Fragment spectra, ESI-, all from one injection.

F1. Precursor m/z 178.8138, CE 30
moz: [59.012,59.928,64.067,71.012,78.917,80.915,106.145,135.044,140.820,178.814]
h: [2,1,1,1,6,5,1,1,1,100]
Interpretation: Likely inorganic or metal-containing ion. A better scan would help confirm this. Retention 282 s.

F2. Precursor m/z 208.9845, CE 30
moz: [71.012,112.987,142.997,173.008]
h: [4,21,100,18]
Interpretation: [M+Cl]- of C6H6O6, probably Dehydroascorbic acid, O=C1OC(C(O)CO)C(=O)C1=O. Retention 286 s.
Assigned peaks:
71.012 = C3H3O2-
112.987 = C4HO4- from *C1OC(=O)C(=O)C1=O
142.997 = C5H3O5- from *C(O)C1OC(=O)C(=O)C1=O
173.008 = C6H5O6- (HCl lost)
Ranked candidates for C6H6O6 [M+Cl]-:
Dehydroascorbic acid, O=C1OC(C(O)CO)C(=O)C1=O: 0.80
other: 0.20

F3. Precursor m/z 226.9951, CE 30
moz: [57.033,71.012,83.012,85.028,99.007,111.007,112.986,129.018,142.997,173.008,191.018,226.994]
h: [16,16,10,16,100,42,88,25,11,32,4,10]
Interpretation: Ion C6H8ClO7-, likely [M-H]- of C6H9ClO7; structure open. Retention 283 s.
Assigned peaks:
57.033 = C3H5O-
71.012 = C3H3O2-
83.012 = C4H3O2-
85.028 = C4H5O2-
99.007 = C4H3O3-
111.007 = C5H3O3-
112.986 = C4HO4-
129.018 = C5H5O4- (CH3ClO3 lost)
142.997 = C5H3O5- (CH5ClO2 lost)
173.008 = C6H5O6- (H3ClO lost)
191.018 = C6H7O7- (HCl lost)
226.994 = C6H8ClO7- (precursor)
Ranked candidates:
O=C1OC(C(O)CO)C2(O)OC12O as [M+Cl]-: 0.08
5-[(1S)-1,2-dihydroxyethyl]-4-hydroperoxyoxolane-2,3-dione, O=C1OC(C(O)CO)C(OO)C1=O as [M+Cl]-: 0.07
5-[(1S)-1,2-dihydroxyethyl]-3,3-dihydroxyoxolane-2,4-dione, O=C1OC(C(O)CO)C(=O)C1(O)O as [M+Cl]-: 0.06
O=C(O)C(O)C(O)C(Cl)C(O)C(=O)O as [M-H]- (in silico): 0.04
other: 0.75

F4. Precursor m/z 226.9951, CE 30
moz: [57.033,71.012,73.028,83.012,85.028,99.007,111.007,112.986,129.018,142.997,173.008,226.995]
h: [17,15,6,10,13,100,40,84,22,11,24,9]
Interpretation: Ion C6H8ClO7-, likely [M-H]- of C6H9ClO7; structure open. Retention 286 s.
Assigned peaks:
57.033 = C3H5O-
71.012 = C3H3O2-
73.028 = C3H5O2-
83.012 = C4H3O2-
85.028 = C4H5O2-
99.007 = C4H3O3-
111.007 = C5H3O3-
112.986 = C4HO4-
129.018 = C5H5O4- (CH3ClO3 lost)
142.997 = C5H3O5- (CH5ClO2 lost)
173.008 = C6H5O6- (H3ClO lost)
226.995 = C6H8ClO7- (precursor)
Ranked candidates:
O=C1OC(C(O)CO)C2(O)OC12O as [M+Cl]-: 0.08
5-[(1S)-1,2-dihydroxyethyl]-4-hydroperoxyoxolane-2,3-dione, O=C1OC(C(O)CO)C(OO)C1=O as [M+Cl]-: 0.07
5-[(1S)-1,2-dihydroxyethyl]-3,3-dihydroxyoxolane-2,4-dione, O=C1OC(C(O)CO)C(=O)C1(O)O as [M+Cl]-: 0.06
O=C(O)C(O)C(O)C(Cl)C(O)C(=O)O as [M-H]- (in silico): 0.04
other: 0.75

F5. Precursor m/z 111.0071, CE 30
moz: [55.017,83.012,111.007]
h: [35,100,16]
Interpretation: Ion C5H3O3-, likely [M-H]- of C5H4O3; structure open. A better scan would help confirm this. Retention 280 s.
Assigned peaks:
55.017 = C3H3O- (C2O2 lost)
83.012 = C4H3O2- (CO lost)
111.007 = C5H3O3- (precursor)
Ranked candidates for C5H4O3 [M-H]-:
3-hydroxy-2H-pyran-2-one, O=c1occcc1O: 0.12
2-hydroxyfuran-3-carbaldehyde, O=Cc1ccoc1O: 0.05
5-hydroxyfuran-2-carbaldehyde, O=Cc1ccc(O)o1: 0.05
3-hydroxyfuran-2-carbaldehyde, O=Cc1occc1O: 0.04
5-hydroxycyclopent-3-ene-1,2-dione, O=C1C=CC(O)C1=O (in silico): 0.03
other: 0.71

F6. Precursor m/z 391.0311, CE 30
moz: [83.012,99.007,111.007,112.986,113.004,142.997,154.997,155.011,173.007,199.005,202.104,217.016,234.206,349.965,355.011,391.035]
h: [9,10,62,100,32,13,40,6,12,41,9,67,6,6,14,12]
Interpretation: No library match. Tentative formulas, best first: C14H15O11S- (89% of fragment height). Mass differences fit 2 H2O to 355.011. Low-mass fragments fit 142.997 C5H3O5-. Retention 283 s.

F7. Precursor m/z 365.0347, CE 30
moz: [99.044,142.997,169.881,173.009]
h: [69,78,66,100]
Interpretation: Tentative composition C12H13O13-. Another ion of the same compound would help confirm this. Retention 286 s.

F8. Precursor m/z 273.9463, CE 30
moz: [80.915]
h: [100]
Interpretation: Likely inorganic or metal-containing ion. Retention 280 s.

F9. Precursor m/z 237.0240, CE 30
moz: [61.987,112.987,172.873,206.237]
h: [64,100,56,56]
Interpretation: Likely inorganic or metal-containing ion. Retention 285 s.

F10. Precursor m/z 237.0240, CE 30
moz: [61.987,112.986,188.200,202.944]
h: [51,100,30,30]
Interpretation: Likely inorganic or metal-containing ion. Retention 281 s.

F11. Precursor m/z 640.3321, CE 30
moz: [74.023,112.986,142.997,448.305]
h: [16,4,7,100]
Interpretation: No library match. Tentative formulas, best first: C32H50NO12- (100% of fragment height). Low-mass fragments fit 142.997 C5H3O5-, 74.023 C2H4NO2-. Retention 285 s.

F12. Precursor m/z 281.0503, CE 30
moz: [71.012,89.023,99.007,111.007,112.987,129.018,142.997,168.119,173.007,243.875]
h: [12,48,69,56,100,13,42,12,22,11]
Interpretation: Tentative composition C9H13O10-. Retention 284 s.
Assigned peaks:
71.012 = C3H3O2-
89.023 = C3H5O3-
99.007 = C4H3O3-
111.007 = C5H3O3-
112.987 = C4HO4-
129.018 = C5H5O4-
142.997 = C5H3O5-
173.007 = C6H5O6-
Ranked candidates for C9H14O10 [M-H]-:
2,3,5-trihydroxy-4-(2-hydroxypropanoyloxy)hexanedioic acid, CC(O)C(=O)OC(C(O)C(=O)O)C(O)C(O)C(=O)O: 0.06
O=C(O)CC(O)(CC(=O)OC(O)C(O)CO)C(=O)O: 0.04
O=C(O)C(C(=O)O)C1(O)OC(CO)C(O)C(O)C1O (in silico): 0.03
other: 0.87

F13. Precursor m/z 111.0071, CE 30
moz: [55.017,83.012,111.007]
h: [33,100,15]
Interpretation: Ion C5H3O3-, likely [M-H]- of C5H4O3; structure open. A better scan would help confirm this. Retention 283 s.
Assigned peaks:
55.017 = C3H3O- (C2O2 lost)
83.012 = C4H3O2- (CO lost)
111.007 = C5H3O3- (precursor)

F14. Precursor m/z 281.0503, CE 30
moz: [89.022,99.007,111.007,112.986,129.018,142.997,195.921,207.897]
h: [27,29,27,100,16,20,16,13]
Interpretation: Tentative composition C9H13O10-. Retention 288 s.
Assigned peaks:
89.022 = C3H5O3-
99.007 = C4H3O3-
111.007 = C5H3O3-
112.986 = C4HO4-
129.018 = C5H5O4-
142.997 = C5H3O5-
Ranked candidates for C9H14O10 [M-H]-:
2,3,5-trihydroxy-4-(2-hydroxypropanoyloxy)hexanedioic acid, CC(O)C(=O)OC(C(O)C(=O)O)C(O)C(O)C(=O)O: 0.06
O=C(O)CC(O)(CC(=O)OC(O)C(O)CO)C(=O)O: 0.04
O=C(O)C(C(=O)O)C1(O)OC(CO)C(O)C(O)C1O (in silico): 0.03
other: 0.87

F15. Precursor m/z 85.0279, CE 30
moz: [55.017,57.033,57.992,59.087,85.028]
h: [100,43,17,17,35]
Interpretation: Ion C4H5O2-, likely [M-H]- of C4H6O2; structure open. A better scan would help confirm this. Retention 281 s.
Assigned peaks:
55.017 = C3H3O- (CH2O lost)
57.033 = C3H5O- (CO lost)
85.028 = C4H5O2- (precursor)
Ranked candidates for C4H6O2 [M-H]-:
Methacrylic acid, C=C(C)C(=O)O: 0.31
1,4-Butynediol, OCC#CCO: 0.15
Crotonic acid, CC=CC(=O)O: 0.11
buta-2,3-diene-1,2-diol, C=C=C(O)CO: 0.06
Cyclopropane carboxylic acid, O=C(O)C1CC1: 0.04
other: 0.33

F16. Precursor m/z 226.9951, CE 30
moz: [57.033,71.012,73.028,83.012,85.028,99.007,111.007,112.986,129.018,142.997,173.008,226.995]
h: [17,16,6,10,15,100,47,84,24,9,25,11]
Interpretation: Ion C6H8ClO7-, likely [M-H]- of C6H9ClO7; structure open. Retention 279 s.
Assigned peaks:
57.033 = C3H5O-
71.012 = C3H3O2-
73.028 = C3H5O2-
83.012 = C4H3O2-
85.028 = C4H5O2-
99.007 = C4H3O3-
111.007 = C5H3O3-
112.986 = C4HO4-
129.018 = C5H5O4- (CH3ClO3 lost)
142.997 = C5H3O5- (CH5ClO2 lost)
173.008 = C6H5O6- (H3ClO lost)
226.995 = C6H8ClO7- (precursor)
Ranked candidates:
O=C1OC(C(O)CO)C2(O)OC12O as [M+Cl]-: 0.08
5-[(1S)-1,2-dihydroxyethyl]-4-hydroperoxyoxolane-2,3-dione, O=C1OC(C(O)CO)C(OO)C1=O as [M+Cl]-: 0.07
5-[(1S)-1,2-dihydroxyethyl]-3,3-dihydroxyoxolane-2,4-dione, O=C1OC(C(O)CO)C(=O)C1(O)O as [M+Cl]-: 0.06
O=C(O)C(O)C(O)C(Cl)C(O)C(=O)O as [M-H]- (in silico): 0.04
other: 0.75

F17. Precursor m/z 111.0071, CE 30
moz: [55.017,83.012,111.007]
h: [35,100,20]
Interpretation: Ion C5H3O3-, likely [M-H]- of C5H4O3; structure open. Retention 287 s.
Assigned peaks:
55.017 = C3H3O- (C2O2 lost)
83.012 = C4H3O2- (CO lost)
111.007 = C5H3O3- (precursor)

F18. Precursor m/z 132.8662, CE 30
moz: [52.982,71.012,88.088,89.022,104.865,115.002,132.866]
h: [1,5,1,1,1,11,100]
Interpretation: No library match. No formula scored well. Retention 284 s.

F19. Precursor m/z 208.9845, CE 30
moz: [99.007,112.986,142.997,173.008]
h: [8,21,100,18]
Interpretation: [M+Cl]- of C6H6O6, probably Dehydroascorbic acid, O=C1OC(C(O)CO)C(=O)C1=O. Retention 282 s.
Assigned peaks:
99.007 = C4H3O3-
112.986 = C4HO4- from *C1OC(=O)C(=O)C1=O
142.997 = C5H3O5- from *C(O)C1OC(=O)C(=O)C1=O
173.008 = C6H5O6- (HCl lost)
Ranked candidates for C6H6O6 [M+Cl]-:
Dehydroascorbic acid, O=C1OC(C(O)CO)C(=O)C1=O: 0.80
other: 0.20

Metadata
Organism: Homo sapiens
MS platform: Thermo Q Exactive Plus Orbitrap
Sample metadata: time: time point 6; material: jejunum lumen supernatant; method: HILIC, negative mode; factor: Time point 6
Title: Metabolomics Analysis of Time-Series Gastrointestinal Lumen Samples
